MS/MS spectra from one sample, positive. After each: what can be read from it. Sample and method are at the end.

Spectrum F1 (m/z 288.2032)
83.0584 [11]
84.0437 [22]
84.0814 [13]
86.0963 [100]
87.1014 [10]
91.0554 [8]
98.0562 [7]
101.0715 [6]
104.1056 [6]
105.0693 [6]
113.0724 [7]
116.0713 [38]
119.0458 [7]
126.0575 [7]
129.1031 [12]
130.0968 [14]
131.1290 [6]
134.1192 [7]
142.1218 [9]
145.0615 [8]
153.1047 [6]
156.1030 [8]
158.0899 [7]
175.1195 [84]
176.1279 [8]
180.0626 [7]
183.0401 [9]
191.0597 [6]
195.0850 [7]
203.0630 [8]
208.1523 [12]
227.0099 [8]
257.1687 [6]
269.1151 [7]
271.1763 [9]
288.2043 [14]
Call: C12H26N5O3+; most likely C12H25N5O3 as [M+H]+. No structure assigned. Class: Carboxylic acids and derivatives. Retention time: 1.4 min.
Possible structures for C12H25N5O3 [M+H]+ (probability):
- LR dipeptide, CC(C)CC(N)C(=O)NC(CCCN=C(N)N)C(=O)O, p=36%
- isoleucylarginine, CCC(C)C(N)C(=O)NC(CCCN=C(N)N)C(=O)O, p=33%
- not listed, p=31%

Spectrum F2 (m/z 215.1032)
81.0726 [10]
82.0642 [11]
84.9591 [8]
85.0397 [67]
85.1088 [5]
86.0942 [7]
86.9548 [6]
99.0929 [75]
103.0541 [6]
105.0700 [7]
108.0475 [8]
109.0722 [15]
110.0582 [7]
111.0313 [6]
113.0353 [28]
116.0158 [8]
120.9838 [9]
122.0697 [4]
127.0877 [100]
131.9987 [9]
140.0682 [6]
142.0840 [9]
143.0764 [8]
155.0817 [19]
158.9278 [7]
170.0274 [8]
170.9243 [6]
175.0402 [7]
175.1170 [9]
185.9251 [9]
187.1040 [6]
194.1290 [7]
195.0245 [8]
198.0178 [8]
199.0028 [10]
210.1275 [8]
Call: Mass differences fit C2H4O2 to 155.0817. Best ion formula, uncertain: C9H15N2O4+. Retention time: 1.4 min.

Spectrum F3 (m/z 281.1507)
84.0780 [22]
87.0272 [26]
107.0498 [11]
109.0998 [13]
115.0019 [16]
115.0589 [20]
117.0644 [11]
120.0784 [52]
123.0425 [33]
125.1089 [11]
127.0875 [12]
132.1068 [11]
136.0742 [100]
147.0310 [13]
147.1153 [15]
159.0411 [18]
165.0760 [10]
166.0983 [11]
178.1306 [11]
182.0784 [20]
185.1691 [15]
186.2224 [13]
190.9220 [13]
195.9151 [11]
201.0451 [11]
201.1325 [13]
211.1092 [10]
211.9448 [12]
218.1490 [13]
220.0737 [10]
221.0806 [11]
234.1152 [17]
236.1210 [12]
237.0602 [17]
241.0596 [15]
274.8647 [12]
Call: Composition C14H21N2O4+; not identified further. This scan alone may not settle the call. Retention time: 1.4 min.

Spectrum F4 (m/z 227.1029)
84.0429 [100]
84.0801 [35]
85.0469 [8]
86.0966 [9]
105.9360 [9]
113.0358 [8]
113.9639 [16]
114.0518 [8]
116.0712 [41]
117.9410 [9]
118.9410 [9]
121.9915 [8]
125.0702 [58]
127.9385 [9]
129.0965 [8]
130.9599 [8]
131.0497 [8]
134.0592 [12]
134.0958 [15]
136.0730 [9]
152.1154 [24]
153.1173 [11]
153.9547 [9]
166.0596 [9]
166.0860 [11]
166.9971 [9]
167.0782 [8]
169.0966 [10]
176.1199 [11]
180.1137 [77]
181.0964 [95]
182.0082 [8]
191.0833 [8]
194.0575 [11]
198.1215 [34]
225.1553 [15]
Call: Mass differences fit CH2O2 to 181.0964. Fragments: 181.0964 C9H13N2O2+, 125.0702 C6H9N2O+, 116.0712 C5H10NO2+, 84.0801 C5H10N+. Best ion formula, uncertain: C10H15N2O4+. Retention time: 1.5 min.

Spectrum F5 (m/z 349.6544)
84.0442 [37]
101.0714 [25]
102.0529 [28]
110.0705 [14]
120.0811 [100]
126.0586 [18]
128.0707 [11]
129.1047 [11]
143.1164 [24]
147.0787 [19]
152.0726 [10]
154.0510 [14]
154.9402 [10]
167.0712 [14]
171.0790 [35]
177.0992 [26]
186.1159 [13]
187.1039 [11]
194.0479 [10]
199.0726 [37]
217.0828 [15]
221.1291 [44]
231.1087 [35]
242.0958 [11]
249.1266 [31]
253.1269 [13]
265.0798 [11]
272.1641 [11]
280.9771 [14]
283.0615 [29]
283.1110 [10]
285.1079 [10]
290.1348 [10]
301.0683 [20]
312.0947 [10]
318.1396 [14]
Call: Small ions: 120.0811 C8H10N+, 101.0714 C4H9N2O+, 84.0442 C4H6NO+. Possible markers: 120.0811 (phenylalanine immonium), 84.0442 (glutamate or glutamine fragment). Retention time: 1.5 min.

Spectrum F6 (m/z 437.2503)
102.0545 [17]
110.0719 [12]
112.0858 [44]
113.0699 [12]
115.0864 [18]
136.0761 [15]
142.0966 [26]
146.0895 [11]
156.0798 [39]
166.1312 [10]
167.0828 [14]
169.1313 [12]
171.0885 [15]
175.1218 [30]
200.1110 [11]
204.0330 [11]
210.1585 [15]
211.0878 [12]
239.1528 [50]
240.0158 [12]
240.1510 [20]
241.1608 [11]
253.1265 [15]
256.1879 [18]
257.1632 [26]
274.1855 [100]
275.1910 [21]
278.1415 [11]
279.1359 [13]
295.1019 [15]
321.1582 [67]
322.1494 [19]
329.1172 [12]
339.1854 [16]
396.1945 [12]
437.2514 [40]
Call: Small ions: 142.0966 C6H12N3O+, 115.0864 C5H11N2O+, 102.0545 C4H8NO2+. Retention time: 1.5 min.

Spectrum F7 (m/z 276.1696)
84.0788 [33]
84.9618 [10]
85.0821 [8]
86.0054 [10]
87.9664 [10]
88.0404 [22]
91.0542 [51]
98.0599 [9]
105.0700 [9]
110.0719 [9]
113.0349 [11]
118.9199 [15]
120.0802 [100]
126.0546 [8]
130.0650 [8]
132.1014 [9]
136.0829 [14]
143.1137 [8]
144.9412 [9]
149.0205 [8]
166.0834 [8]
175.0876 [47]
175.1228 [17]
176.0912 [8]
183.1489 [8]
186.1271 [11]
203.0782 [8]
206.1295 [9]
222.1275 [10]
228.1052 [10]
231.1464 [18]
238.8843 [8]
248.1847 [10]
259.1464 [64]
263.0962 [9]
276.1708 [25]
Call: Composition C15H22N3O2+; not identified further. This scan alone may not settle the call. Retention time: 1.5 min.

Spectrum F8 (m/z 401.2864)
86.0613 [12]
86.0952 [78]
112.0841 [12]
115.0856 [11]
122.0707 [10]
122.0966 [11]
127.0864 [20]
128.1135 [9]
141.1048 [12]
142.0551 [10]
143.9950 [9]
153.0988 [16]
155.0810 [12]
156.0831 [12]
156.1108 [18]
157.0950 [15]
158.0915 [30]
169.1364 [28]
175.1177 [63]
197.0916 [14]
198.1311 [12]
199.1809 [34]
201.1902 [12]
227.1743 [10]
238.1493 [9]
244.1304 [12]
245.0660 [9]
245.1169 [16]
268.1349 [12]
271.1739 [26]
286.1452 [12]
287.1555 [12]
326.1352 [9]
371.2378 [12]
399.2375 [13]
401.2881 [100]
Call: Assigned ions: 199.1809 C11H23N2O+, 158.0915 C6H12N3O2+, 127.0864 C6H11N2O+. Best ion formula, uncertain: C18H37N6O4+. Retention time: 1.5 min.

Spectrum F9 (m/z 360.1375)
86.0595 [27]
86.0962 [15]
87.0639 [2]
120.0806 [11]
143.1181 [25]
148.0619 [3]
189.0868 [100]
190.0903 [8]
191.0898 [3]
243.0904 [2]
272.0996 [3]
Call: Small ions: 143.1181 C7H15N2O+, 86.0962 C5H12N+, 86.0595 C4H8NO+. Retention time: 1.6 min.

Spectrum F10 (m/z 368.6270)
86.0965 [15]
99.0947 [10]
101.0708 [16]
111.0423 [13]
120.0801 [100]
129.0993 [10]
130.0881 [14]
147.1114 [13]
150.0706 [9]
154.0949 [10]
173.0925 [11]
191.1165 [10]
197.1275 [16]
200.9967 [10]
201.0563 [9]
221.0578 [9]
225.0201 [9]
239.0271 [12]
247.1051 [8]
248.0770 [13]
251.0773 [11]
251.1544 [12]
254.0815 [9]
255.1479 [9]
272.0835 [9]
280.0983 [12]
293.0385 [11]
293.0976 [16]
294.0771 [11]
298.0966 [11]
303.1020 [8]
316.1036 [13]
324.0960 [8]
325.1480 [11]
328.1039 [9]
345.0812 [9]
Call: Small ions: 120.0801 C8H10N+, 101.0708 C4H9N2O+, 86.0965 C5H12N+. Possible markers: 120.0801 (phenylalanine immonium), 86.0965 (leucine or isoleucine immonium). Retention time: 1.6 min.

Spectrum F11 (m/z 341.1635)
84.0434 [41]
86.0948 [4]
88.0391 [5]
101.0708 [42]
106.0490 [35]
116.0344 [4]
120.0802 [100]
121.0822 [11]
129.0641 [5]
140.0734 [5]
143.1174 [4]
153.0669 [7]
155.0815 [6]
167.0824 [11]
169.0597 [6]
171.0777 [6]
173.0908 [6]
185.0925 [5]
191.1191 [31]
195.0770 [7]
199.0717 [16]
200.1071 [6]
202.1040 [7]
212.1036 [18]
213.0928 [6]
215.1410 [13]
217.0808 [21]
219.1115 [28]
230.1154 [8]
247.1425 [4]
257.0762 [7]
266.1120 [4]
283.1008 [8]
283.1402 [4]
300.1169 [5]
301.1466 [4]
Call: Small ions: 120.0802 C8H10N+, 106.0490 C3H8NO3+, 101.0708 C4H9N2O+. Possible markers: 120.0802 (phenylalanine immonium). Retention time: 1.6 min.

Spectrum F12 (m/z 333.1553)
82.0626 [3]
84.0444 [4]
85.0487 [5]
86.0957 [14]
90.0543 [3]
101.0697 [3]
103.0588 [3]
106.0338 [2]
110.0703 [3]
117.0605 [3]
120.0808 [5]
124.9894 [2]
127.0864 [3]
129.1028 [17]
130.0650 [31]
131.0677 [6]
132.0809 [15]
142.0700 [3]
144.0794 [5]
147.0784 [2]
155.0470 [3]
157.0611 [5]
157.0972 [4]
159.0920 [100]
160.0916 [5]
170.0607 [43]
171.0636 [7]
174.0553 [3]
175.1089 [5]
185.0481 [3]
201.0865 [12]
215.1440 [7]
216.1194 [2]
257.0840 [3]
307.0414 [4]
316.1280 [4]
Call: C16H21N4O4+; most likely C16H20N4O4 as [M+H]+. No structure assigned. Retention time: 1.6 min.
Possible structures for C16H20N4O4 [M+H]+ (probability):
- tryptophylglutamine, NC(=O)CCC(NC(=O)C(N)Cc1c[nH]c2ccccc12)C(=O)O, p=53%
- not listed, p=47%

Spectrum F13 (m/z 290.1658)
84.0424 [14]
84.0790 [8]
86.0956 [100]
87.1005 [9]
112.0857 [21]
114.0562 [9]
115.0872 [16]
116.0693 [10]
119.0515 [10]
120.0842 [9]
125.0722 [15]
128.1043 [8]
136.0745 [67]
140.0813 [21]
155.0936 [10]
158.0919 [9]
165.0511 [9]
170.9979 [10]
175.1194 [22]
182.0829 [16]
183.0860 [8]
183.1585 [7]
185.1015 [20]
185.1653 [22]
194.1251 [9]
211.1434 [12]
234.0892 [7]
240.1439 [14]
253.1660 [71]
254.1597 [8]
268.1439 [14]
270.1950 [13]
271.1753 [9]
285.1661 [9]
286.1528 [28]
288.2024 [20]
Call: Small ions: 140.0813 C6H10N3O+, 115.0872 C5H11N2O+, 86.0956 C5H12N+. Possible markers: 86.0956 (leucine or isoleucine immonium). Retention time: 1.6 min.

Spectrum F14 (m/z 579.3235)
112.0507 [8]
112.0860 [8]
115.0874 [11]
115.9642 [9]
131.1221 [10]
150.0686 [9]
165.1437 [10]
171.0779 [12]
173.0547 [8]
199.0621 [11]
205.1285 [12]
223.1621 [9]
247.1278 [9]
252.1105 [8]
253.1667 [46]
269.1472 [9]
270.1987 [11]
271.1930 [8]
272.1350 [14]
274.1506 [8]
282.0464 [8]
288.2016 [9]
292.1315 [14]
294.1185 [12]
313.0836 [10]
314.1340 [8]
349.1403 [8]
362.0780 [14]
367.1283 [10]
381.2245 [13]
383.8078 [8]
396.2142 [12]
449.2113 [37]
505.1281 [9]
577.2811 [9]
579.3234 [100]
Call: Small ions: 173.0547 C6H9N2O4+, 112.0860 C5H10N3+. Retention time: 1.6 min.

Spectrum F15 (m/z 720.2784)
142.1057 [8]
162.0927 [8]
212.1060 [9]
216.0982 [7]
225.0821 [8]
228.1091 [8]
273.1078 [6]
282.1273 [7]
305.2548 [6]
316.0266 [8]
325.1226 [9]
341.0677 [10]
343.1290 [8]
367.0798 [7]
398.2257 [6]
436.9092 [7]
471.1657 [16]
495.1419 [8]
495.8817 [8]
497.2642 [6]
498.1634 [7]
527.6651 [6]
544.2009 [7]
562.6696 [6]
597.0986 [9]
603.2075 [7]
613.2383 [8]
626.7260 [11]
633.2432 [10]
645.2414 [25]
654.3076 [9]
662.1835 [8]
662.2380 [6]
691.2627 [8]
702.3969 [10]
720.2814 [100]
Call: C29H43N7NaO13+; most likely C29H43N7O13 as [M+Na]+. No structure assigned. Another ion of the same compound would help confirm this. Retention time: 1.6 min.

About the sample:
Organism: Flavonifractor plautii
Mass spectrometer: maXis
Study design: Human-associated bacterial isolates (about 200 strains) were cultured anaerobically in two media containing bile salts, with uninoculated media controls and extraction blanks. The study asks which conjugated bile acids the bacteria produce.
Sample metadata: time: 72 h anaerobic incubation; strain: Clostridium orbiscindens CC43_001K; extract: methanol; material: bacterial culture; method: polar C18 reverse phase, positive ESI, maXis Q-ToF; medium: fecal culture medium with bile salts
Study: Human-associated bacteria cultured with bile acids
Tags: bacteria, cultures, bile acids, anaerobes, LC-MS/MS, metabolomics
